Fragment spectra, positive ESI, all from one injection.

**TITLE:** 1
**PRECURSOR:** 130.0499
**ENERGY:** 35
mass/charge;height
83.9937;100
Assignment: Tentative composition C5H8NO3+. A better scan would help confirm this. Much of the strong signal is not assigned to this ion. RT = 693 s

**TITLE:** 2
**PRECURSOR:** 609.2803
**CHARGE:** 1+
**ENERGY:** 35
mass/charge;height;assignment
195.0761;16;C9H11N2O3+
236.2071;7;
365.1417;11;C22H21O5+
366.1944;5;
368.1873;9;C22H26NO4+
395.1879;11;
397.2055;100;
398.3274;22;
436.1190;11;
448.2012;94;
449.2949;19;
577.2121;23;
578.3724;8;
Assignment: [M+H]+ of C33H40N2O9; a weak lead is Reserpine, COC(=O)C1C2CC3c4[nH]c5cc(OC)ccc5c4CCN3CC2CC(OC(=O)c2cc(OC)c(OC)c(OC)c2)C1OC or something close to it. A better scan would help confirm this. RT = 695 s.
Structure candidates for C33H40N2O9 [M+H]+, most likely first: Reserpine, COC(=O)C1C2CC3c4[nH]c5cc(OC)ccc5c4CCN3CC2CC(OC(=O)c2cc(OC)c(OC)c(OC)c2)C1OC 0.36 | Methoserpidine, COC(=O)C1C2CC3c4[nH]c5ccc(OC)cc5c4CCN3CC2CC(OC(=O)c2cc(OC)c(OC)c(OC)c2)C1OC 0.21 | COC(=O)C1=C(OC)C(OC(=O)c2cc(OC)c(OC)c(OC)c2)CC2CN3CCC4c5ccc(OC)cc5NC4C3CC12 0.03 | not listed 0.40

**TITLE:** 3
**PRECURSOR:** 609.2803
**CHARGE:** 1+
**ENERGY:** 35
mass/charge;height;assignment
174.1365;3;
195.0975;17;C6H15N2O5+
236.2197;7;
365.2360;14;
366.2311;5;
368.1986;11;
395.2280;10;
397.2215;100;
398.2319;21;C24H32NO4+
434.2005;3;
436.2403;9;
448.1790;89;C26H26NO6+
449.2201;20;
577.2631;24;
578.2267;8;
592.2524;4;C33H38NO9+ loss of NH3
Assignment: [M+H]+ of C33H40N2O9; probably Reserpine, COC(=O)C1C2CC3c4[nH]c5cc(OC)ccc5c4CCN3CC2CC(OC(=O)c2cc(OC)c(OC)c(OC)c2)C1OC or a near isomer. A better scan would help confirm this. RT = 697 s.
Structure candidates for C33H40N2O9 [M+H]+, most likely first: Reserpine, COC(=O)C1C2CC3c4[nH]c5cc(OC)ccc5c4CCN3CC2CC(OC(=O)c2cc(OC)c(OC)c(OC)c2)C1OC 0.40 | Methoserpidine, COC(=O)C1C2CC3c4[nH]c5ccc(OC)cc5c4CCN3CC2CC(OC(=O)c2cc(OC)c(OC)c(OC)c2)C1OC 0.12 | COC(=O)C1C2CC3c4[nH]c5cc(CO)ccc5c4CCN3CC2CC(OC(=O)c2cc(OC)c(OC)c(OC)c2)C1OC 0.03 | not listed 0.45

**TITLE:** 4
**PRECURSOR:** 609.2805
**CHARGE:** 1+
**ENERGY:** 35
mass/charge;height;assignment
195.1583;17;
236.1525;10;
365.1901;13;
366.2009;4;
368.1345;13;C17H22NO8+
395.2780;10;
397.1958;100;
398.3264;24;
413.3285;3;
434.2848;3;
436.2199;11;
448.2450;94;
449.2393;19;
577.2567;23;C32H37N2O8+ loss of CH4O
578.2731;7;
Assignment: [M+H]+ of C33H40N2O9; best candidate, uncertain: Reserpine, COC(=O)C1C2CC3c4[nH]c5cc(OC)ccc5c4CCN3CC2CC(OC(=O)c2cc(OC)c(OC)c(OC)c2)C1OC. A better scan would help confirm this. RT = 698 s.
Structure candidates for C33H40N2O9 [M+H]+, most likely first: Reserpine, COC(=O)C1C2CC3c4[nH]c5cc(OC)ccc5c4CCN3CC2CC(OC(=O)c2cc(OC)c(OC)c(OC)c2)C1OC 0.51 | Methoserpidine, COC(=O)C1C2CC3c4[nH]c5ccc(OC)cc5c4CCN3CC2CC(OC(=O)c2cc(OC)c(OC)c(OC)c2)C1OC 0.15 | not listed 0.34

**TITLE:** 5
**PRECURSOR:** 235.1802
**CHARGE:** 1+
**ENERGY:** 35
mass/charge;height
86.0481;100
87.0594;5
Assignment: Tentative composition C14H23N2O+. RT = 699 s

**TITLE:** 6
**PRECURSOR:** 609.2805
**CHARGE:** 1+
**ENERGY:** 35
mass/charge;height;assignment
174.1735;4;
195.0789;16;C14H11O+
236.1257;9;
365.2534;13;
366.3115;3;
368.2071;9;C19H30NO6+
395.1732;10;
397.2452;100;
398.2427;20;
436.1509;12;
448.1967;90;C23H30NO8+
449.2198;18;
577.2658;22;
578.3926;6;
591.2661;3;
592.2321;3;
Assignment: Composition C33H41N2O9+; not identified further. A better scan would help confirm this. RT = 700 s

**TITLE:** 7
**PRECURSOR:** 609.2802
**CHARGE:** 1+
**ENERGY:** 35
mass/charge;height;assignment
195.0450;19;C13H7O2+
236.1226;9;
348.1562;3;
365.1653;14;
366.2573;3;
368.1643;11;C25H22NO2+
395.2139;11;
397.1984;100;
398.2419;24;
436.0880;14;
448.2200;95;
449.1812;19;C23H29O9+
577.2914;23;
578.2819;7;
Assignment: [M+H]+ of C33H40N2O9; probably Reserpine, COC(=O)C1C2CC3c4[nH]c5cc(OC)ccc5c4CCN3CC2CC(OC(=O)c2cc(OC)c(OC)c(OC)c2)C1OC or a near isomer. A better scan would help confirm this. RT = 702 s.
Structure candidates for C33H40N2O9 [M+H]+, most likely first: Reserpine, COC(=O)C1C2CC3c4[nH]c5cc(OC)ccc5c4CCN3CC2CC(OC(=O)c2cc(OC)c(OC)c(OC)c2)C1OC 0.40 | Methoserpidine, COC(=O)C1C2CC3c4[nH]c5ccc(OC)cc5c4CCN3CC2CC(OC(=O)c2cc(OC)c(OC)c(OC)c2)C1OC 0.12 | COC(=O)C1C2CC3c4[nH]c5cc(CO)ccc5c4CCN3CC2CC(OC(=O)c2cc(OC)c(OC)c(OC)c2)C1OC 0.03 | not listed 0.45

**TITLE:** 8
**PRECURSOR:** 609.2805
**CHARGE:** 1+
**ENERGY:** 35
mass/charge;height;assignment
174.0775;3;
195.0375;18;
224.1673;4;
236.1620;9;
336.2574;4;
365.1733;16;
366.2894;5;
368.2104;12;
395.2303;13;
396.2955;5;
397.2682;99;
398.2810;24;
434.1828;3;
436.1474;14;
448.2073;100;
449.2477;22;
577.2585;24;C32H37N2O8+ loss of CH4O
578.3007;8;
Assignment: [M+H]+ of C33H40N2O9; best candidate, uncertain: Reserpine, COC(=O)C1C2CC3c4[nH]c5cc(OC)ccc5c4CCN3CC2CC(OC(=O)c2cc(OC)c(OC)c(OC)c2)C1OC. A better scan would help confirm this. RT = 703 s.
Structure candidates for C33H40N2O9 [M+H]+, most likely first: Reserpine, COC(=O)C1C2CC3c4[nH]c5cc(OC)ccc5c4CCN3CC2CC(OC(=O)c2cc(OC)c(OC)c(OC)c2)C1OC 0.58 | Methoserpidine, COC(=O)C1C2CC3c4[nH]c5ccc(OC)cc5c4CCN3CC2CC(OC(=O)c2cc(OC)c(OC)c(OC)c2)C1OC 0.05 | not listed 0.37

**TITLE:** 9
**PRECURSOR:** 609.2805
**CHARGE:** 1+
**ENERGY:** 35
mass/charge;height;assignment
195.1313;16;
236.1962;9;
365.2886;13;
366.2688;4;
368.2085;10;C19H30NO6+
395.2993;10;
397.2156;100;
398.2863;24;C29H36N+
436.1218;13;
448.1867;91;
449.2529;19;
577.2861;22;
578.3405;8;
592.2119;3;
Assignment: [M+H]+ of C33H40N2O9; best candidate, uncertain: Reserpine, COC(=O)C1C2CC3c4[nH]c5cc(OC)ccc5c4CCN3CC2CC(OC(=O)c2cc(OC)c(OC)c(OC)c2)C1OC. RT = 707 s.
Structure candidates for C33H40N2O9 [M+H]+, most likely first: Reserpine, COC(=O)C1C2CC3c4[nH]c5cc(OC)ccc5c4CCN3CC2CC(OC(=O)c2cc(OC)c(OC)c(OC)c2)C1OC 0.62 | Methoserpidine, COC(=O)C1C2CC3c4[nH]c5ccc(OC)cc5c4CCN3CC2CC(OC(=O)c2cc(OC)c(OC)c(OC)c2)C1OC 0.07 | not listed 0.31

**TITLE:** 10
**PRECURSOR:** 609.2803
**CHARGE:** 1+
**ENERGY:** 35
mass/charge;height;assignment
195.0739;16;
236.2445;7;
365.1962;12;C20H29O6+
368.1541;11;
397.1846;100;C20H29O8+
436.0643;12;
448.2377;88;
577.2659;24;
Assignment: [M+H]+ of C33H40N2O9; best candidate, uncertain: Reserpine, COC(=O)C1C2CC3c4[nH]c5cc(OC)ccc5c4CCN3CC2CC(OC(=O)c2cc(OC)c(OC)c(OC)c2)C1OC. A better scan would help confirm this. RT = 709 s.
Structure candidates for C33H40N2O9 [M+H]+, most likely first: Reserpine, COC(=O)C1C2CC3c4[nH]c5cc(OC)ccc5c4CCN3CC2CC(OC(=O)c2cc(OC)c(OC)c(OC)c2)C1OC 0.51 | Methoserpidine, COC(=O)C1C2CC3c4[nH]c5ccc(OC)cc5c4CCN3CC2CC(OC(=O)c2cc(OC)c(OC)c(OC)c2)C1OC 0.11 | not listed 0.38

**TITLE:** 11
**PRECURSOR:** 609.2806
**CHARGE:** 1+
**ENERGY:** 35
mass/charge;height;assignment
195.0593;16;C5H11N2O6+
236.2573;6;
365.1412;12;C22H21O5+
368.1606;11;
397.1936;100;
436.0924;13;
448.2156;90;
577.2902;24;
592.3123;3;
Assignment: [M+H]+ of C33H40N2O9; best candidate, uncertain: Reserpine, COC(=O)C1C2CC3c4[nH]c5cc(OC)ccc5c4CCN3CC2CC(OC(=O)c2cc(OC)c(OC)c(OC)c2)C1OC. A better scan would help confirm this. RT = 711 s.
Structure candidates for C33H40N2O9 [M+H]+, most likely first: Reserpine, COC(=O)C1C2CC3c4[nH]c5cc(OC)ccc5c4CCN3CC2CC(OC(=O)c2cc(OC)c(OC)c(OC)c2)C1OC 0.52 | Methoserpidine, COC(=O)C1C2CC3c4[nH]c5ccc(OC)cc5c4CCN3CC2CC(OC(=O)c2cc(OC)c(OC)c(OC)c2)C1OC 0.12 | not listed 0.36

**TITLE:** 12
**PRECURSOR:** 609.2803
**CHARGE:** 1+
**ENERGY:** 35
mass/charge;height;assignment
195.0418;15;C8H7N2O4+
236.1971;9;
365.2562;14;
368.2164;11;
397.2114;100;C23H29N2O4+
436.2627;12;C31H34NO+
448.1893;92;C30H26NO3+
577.2550;23;C32H37N2O8+ loss of CH4O
591.1890;3;
Assignment: [M+H]+ of C33H40N2O9; probably Reserpine, COC(=O)C1C2CC3c4[nH]c5cc(OC)ccc5c4CCN3CC2CC(OC(=O)c2cc(OC)c(OC)c(OC)c2)C1OC or a near isomer. RT = 712 s.
Structure candidates for C33H40N2O9 [M+H]+, most likely first: Reserpine, COC(=O)C1C2CC3c4[nH]c5cc(OC)ccc5c4CCN3CC2CC(OC(=O)c2cc(OC)c(OC)c(OC)c2)C1OC 0.28 | Methoserpidine, COC(=O)C1C2CC3c4[nH]c5ccc(OC)cc5c4CCN3CC2CC(OC(=O)c2cc(OC)c(OC)c(OC)c2)C1OC 0.09 | not listed 0.63

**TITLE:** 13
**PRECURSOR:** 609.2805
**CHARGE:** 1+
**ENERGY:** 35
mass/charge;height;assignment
195.1664;15;
236.2238;8;
365.2067;14;C19H29N2O5+
368.2483;10;
397.2028;100;C24H29O5+
436.2438;13;
448.1736;90;C26H26NO6+
577.2507;24;C32H37N2O8+ loss of CH4O
591.2122;3;
Assignment: Likely Reserpine, COC(=O)C1C2CC3c4[nH]c5cc(OC)ccc5c4CCN3CC2CC(OC(=O)c2cc(OC)c(OC)c(OC)c2)C1OC (C33H40N2O9, [M+H]+). A better scan would help confirm this. RT = 714 s.
Structure candidates for C33H40N2O9 [M+H]+, most likely first: Reserpine, COC(=O)C1C2CC3c4[nH]c5cc(OC)ccc5c4CCN3CC2CC(OC(=O)c2cc(OC)c(OC)c(OC)c2)C1OC 0.80 | not listed 0.20

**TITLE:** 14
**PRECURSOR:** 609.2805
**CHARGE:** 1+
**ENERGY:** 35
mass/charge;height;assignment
174.1581;3;
195.0788;15;C14H11O+
236.1648;7;C14H22NO2+
365.2245;14;
368.1710;12;C18H26NO7+
397.1691;100;
436.2234;14;
448.1632;93;
577.2477;24;
Assignment: [M+H]+ of C33H40N2O9; best candidate, uncertain: Reserpine, COC(=O)C1C2CC3c4[nH]c5cc(OC)ccc5c4CCN3CC2CC(OC(=O)c2cc(OC)c(OC)c(OC)c2)C1OC. A better scan would help confirm this. RT = 715 s.
Structure candidates for C33H40N2O9 [M+H]+, most likely first: Reserpine, COC(=O)C1C2CC3c4[nH]c5cc(OC)ccc5c4CCN3CC2CC(OC(=O)c2cc(OC)c(OC)c(OC)c2)C1OC 0.65 | Methoserpidine, COC(=O)C1C2CC3c4[nH]c5ccc(OC)cc5c4CCN3CC2CC(OC(=O)c2cc(OC)c(OC)c(OC)c2)C1OC 0.16 | COC(=O)C1C(OC)C(OC(=O)c2cc(OC)c(OC)c(OC)c2)CC2CCN3CCc4c([nH]c5cc(OC)ccc45)C3C21 0.05 | not listed 0.14

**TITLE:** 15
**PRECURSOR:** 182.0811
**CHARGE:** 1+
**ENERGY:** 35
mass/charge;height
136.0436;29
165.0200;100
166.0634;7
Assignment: Tentative composition C9H12NO3+. A better scan would help confirm this. Much of the strong signal is not assigned to this ion. RT = 717 s

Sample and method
Source given for the study: Cucurbita maxima
Instrument: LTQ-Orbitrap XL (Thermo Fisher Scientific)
Sample metadata: treatment: boiled; organism: Cucurbita maxima; isolate: KDRI2022_SE67_CM0001; tissue: fruit
Dataset: LC-MS analysis of boiled squash
